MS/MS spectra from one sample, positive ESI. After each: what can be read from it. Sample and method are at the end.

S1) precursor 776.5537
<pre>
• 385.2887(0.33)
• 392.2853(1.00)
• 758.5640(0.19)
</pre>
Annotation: Ion formula C45H79NO7P+; adduct and structure open. A better scan would help confirm this. Elutes at 57.0 min.

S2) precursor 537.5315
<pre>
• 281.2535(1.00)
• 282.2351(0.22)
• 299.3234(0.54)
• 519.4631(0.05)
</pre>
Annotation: Ion formula C34H69N2O2+; adduct and structure open. A better scan would help confirm this. Some main peaks are unassigned, so the spectrum may be mixed. Elutes at 57.1 min.

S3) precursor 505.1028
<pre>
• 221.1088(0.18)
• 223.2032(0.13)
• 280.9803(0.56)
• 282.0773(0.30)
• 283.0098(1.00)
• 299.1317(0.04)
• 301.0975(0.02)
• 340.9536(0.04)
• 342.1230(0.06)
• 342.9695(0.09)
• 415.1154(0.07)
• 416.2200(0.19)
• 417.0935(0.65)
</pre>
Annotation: Reads as siloxane background ion. A better scan would help confirm this. Estimated probability 0.93. Elutes at 55.3 min.

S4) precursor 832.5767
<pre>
• 649.5776(0.15)
• 773.5480(1.00) [C46H78O7P+ loss of H6NNaO]
• 774.2471(0.05)
</pre>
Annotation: Best ion formula, uncertain: C46H84NNaO8P+. Likely class: Glycerophospholipids. A better scan would help confirm this. Estimated probability 0.89. Elutes at 55.2 min.

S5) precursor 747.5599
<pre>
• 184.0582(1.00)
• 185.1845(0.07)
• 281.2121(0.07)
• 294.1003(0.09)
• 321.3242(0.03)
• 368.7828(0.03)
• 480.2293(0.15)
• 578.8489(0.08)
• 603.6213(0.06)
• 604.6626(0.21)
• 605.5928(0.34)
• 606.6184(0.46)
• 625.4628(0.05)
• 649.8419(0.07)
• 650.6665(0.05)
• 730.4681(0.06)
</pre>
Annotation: Best ion formula, uncertain: C40H80N2O8P+. A better scan would help confirm this. Elutes at 56.0 min.

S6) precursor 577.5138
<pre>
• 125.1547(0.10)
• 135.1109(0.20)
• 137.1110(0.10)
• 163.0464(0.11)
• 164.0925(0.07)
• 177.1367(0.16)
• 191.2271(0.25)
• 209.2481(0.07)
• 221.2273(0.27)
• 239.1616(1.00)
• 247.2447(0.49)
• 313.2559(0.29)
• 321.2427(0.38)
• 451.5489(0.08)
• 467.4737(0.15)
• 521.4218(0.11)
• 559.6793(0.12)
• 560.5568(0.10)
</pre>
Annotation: Ion formula C37H69O4+; adduct and structure open. A better scan would help confirm this. Elutes at 55.4 min.

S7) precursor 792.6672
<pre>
• 252.2677(0.12) [C17H34N+]
• 264.2678(1.00) [C18H34N+]
• 282.2783(0.11) [C18H36NO+]
• 612.6059(0.02)
• 614.6220(0.03)
• 630.6163(0.03)
</pre>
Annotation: A weak lead: HexCer 42:2;O2, C48H91NO8, [M+H-H2O]+. Estimated probability 0.55. Elutes at 55.3 min.

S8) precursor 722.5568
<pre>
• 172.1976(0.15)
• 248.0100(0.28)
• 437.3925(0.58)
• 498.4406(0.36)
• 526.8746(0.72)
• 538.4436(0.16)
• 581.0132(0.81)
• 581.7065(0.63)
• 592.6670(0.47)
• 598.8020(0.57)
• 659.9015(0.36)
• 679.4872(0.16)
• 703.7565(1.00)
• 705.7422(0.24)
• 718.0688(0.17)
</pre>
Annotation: Best ion formula, uncertain: C39H79NO8P+. The selected precursor is its M+2 isotope peak. Elutes at 57.9 min.

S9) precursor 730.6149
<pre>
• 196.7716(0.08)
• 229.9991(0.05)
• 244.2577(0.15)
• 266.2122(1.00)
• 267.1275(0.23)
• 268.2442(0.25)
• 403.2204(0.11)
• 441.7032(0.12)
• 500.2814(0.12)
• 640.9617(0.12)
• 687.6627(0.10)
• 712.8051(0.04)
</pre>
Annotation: Ion formula C42H84NO8+; adduct and structure open. A better scan would help confirm this. Elutes at 56.6 min.

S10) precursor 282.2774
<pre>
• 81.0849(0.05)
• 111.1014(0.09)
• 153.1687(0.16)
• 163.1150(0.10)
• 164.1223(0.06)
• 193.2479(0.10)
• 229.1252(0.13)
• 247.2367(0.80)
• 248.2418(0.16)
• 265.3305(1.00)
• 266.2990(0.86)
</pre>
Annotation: Ion formula C18H36NO+; adduct and structure open. A better scan would help confirm this. Some main peaks are unassigned, so the spectrum may be mixed. Elutes at 57.3 min.

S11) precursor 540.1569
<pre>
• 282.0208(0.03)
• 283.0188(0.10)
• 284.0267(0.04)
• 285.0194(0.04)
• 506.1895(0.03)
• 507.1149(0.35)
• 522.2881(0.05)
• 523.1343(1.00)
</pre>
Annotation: No annotation. Elutes at 55.3 min.

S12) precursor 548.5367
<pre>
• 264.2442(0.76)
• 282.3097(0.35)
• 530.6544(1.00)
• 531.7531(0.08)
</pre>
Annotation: Ion formula C36H70NO2+; adduct and structure open. A better scan would help confirm this. Some main peaks are unassigned, so the spectrum may be mixed. Elutes at 55.6 min.

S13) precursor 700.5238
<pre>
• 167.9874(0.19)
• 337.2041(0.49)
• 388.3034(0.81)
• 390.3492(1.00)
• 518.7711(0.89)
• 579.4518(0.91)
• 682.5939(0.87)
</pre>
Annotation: Probably PE 34:1, C39H76NO8P, as [M+H-H2O]+. Elutes at 55.0 min.

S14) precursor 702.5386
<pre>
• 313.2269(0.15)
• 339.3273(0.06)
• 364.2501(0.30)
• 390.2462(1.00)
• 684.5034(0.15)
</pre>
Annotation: Best ion formula, uncertain: C39H77NO7P+. Elutes at 57.0 min.

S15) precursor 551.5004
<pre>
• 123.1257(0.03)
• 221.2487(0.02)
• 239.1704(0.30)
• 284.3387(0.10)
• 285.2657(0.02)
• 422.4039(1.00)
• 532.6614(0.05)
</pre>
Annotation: Best ion formula, uncertain: C35H67O4+. A better scan would help confirm this. Elutes at 56.5 min.

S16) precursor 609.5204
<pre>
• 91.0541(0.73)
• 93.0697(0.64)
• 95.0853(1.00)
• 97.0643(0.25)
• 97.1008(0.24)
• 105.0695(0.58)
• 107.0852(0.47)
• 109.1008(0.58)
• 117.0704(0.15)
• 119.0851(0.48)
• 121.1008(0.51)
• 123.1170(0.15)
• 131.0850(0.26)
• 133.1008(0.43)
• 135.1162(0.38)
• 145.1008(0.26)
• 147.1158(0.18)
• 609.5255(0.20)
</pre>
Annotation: Candidate ion formulas, none certain: C41H69O3+ (94% of fragment height). If right, neutral C41H68O3, [M+H]+. Assuming C41H69O3+: fragment formulas: 147.1158 C11H15+, 145.1008 C11H13+, 135.1162 C10H15+, 133.1008 C10H13+, 131.0850 C10H11+, 123.1170 C9H15+, 121.1008 C9H13+, 119.0851 C9H11+, 117.0704 C9H9+, 109.1008 C8H13+, 107.0852 C8H11+, 105.0695 C8H9+, 97.1008 C7H13+, 97.0643 C6H9O+, 95.0853 C7H11+, 93.0697 C7H9+, 91.0541 C7H7+. Elutes at 55.1 min.

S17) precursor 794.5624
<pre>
• 252.2676(0.11) [C17H34N+]
• 264.2676(1.00) [C18H34N+]
• 282.2781(0.10) [C18H36NO+]
• 368.3875(0.03)
• 614.6209(0.02)
• 616.6370(0.04)
• 632.6313(0.03)
• 653.5486(0.05) [C43H73O4+ loss of C2H8NO4P]
</pre>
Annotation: Best ion formula, uncertain: C45H81NO8P+. Estimated probability 0.74. Elutes at 57.5 min.

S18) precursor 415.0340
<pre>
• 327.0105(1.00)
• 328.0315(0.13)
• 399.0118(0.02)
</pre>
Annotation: Reads as inorganic or metal-containing ion. A better scan would help confirm this. Estimated probability 0.78. Elutes at 55.2 min.

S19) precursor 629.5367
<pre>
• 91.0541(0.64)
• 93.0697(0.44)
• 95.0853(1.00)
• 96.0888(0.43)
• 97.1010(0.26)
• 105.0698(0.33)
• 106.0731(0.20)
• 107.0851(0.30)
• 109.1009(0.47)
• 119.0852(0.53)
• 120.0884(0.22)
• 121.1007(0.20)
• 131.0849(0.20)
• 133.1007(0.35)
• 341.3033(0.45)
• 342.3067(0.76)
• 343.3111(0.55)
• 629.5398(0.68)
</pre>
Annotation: Fragments with one fitting formula: 133.1007 C10H13+, 131.0849 C10H11+, 121.1007 C9H13+, 119.0852 C9H11+, 109.1009 C8H13+, 107.0851 C8H11+, 105.0698 C8H9+, 97.1010 C7H13+, 95.0853 C7H11+, 93.0697 C7H9+, 91.0541 C7H7+. Possible markers: 91.0541 (benzyl or tropylium). Elutes at 56.2 min.

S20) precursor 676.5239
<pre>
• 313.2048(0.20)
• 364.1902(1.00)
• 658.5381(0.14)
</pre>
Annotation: Best ion formula, uncertain: C37H75NO7P+. A better scan would help confirm this. Elutes at 56.8 min.

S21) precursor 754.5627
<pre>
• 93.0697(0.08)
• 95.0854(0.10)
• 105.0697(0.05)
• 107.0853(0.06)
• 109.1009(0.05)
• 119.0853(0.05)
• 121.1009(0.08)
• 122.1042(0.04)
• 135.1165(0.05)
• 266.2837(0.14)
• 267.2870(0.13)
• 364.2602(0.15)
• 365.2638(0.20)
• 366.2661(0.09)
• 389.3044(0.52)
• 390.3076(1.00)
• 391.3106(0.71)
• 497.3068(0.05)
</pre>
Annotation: Fragments with one fitting formula: 135.1165 C10H15+, 121.1009 C9H13+, 119.0853 C9H11+, 107.0853 C8H11+, 95.0854 C7H11+, 93.0697 C7H9+. Elutes at 56.8 min.

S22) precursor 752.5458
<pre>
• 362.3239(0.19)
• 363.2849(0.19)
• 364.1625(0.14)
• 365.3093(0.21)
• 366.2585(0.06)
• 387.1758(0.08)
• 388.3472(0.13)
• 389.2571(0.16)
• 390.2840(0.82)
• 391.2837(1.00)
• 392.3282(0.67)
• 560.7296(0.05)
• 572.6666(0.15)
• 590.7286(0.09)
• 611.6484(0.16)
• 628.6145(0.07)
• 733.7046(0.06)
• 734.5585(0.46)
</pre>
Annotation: Best ion formula, uncertain: C43H77NO7P+. The selected precursor is its M+2 isotope peak. Elutes at 55.0 min.

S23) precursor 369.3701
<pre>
• 95.0853(0.49) [C7H11+]
• 97.1009(0.58) [C7H13+]
• 103.0751(1.00) [C5H11O2+]
• 107.0852(0.22) [C8H11+]
• 109.1008(0.38) [C8H13+]
• 111.0801(0.21) [C7H11O+]
• 111.1164(0.21) [C8H15+]
• 117.0906(0.43) [C6H13O2+]
• 121.1008(0.37) [C9H13+]
• 125.0956(0.29) [C8H13O+]
• 131.1060(0.21) [C7H15O2+]
• 135.1164(0.46) [C10H15+]
• 139.1112(0.36) [C9H15O+]
• 149.1320(0.37) [C11H17+]
• 153.1269(0.25) [C10H17O+]
• 163.1475(0.29) [C12H19+]
• 167.1426(0.20) [C11H19O+]
• 369.3718(0.78) [C24H49O2+ (precursor)]
</pre>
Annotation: Best ion formula, uncertain: C24H49O2+. Estimated probability 0.89. Elutes at 57.7 min.

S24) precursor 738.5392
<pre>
• 185.0300(0.05)
• 378.3361(1.00) [C24H44NO2+]
• 543.4629(0.19)
• 613.6565(0.29)
• 614.7388(0.20)
• 703.8049(0.12)
</pre>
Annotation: A weak lead: PC 34:3, C42H78NO8P, [M+H-H2O]+. Estimated probability 0.59. Elutes at 56.4 min.

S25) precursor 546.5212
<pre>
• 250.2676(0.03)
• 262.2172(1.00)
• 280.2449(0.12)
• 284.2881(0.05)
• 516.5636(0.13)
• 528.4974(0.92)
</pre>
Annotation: Ion formula C36H68NO2+; adduct and structure open. A better scan would help confirm this. Some main peaks are unassigned, so the spectrum may be mixed. Elutes at 56.2 min.

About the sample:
Organism: Mus musculus
Instrument: LTQ Orbitrap Velos
Strain: C57BL/6J
Extract: MPLEx chloroform/methanol, lipid phase
Method: LC-MS/MS lipidomics, positive mode, C18 150 mm
Time: 4 days
Treatment: mock (PBS)
Material: brain cortex
Study: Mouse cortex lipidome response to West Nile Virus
Keywords: omics, lipidomics, WNV
MassIVE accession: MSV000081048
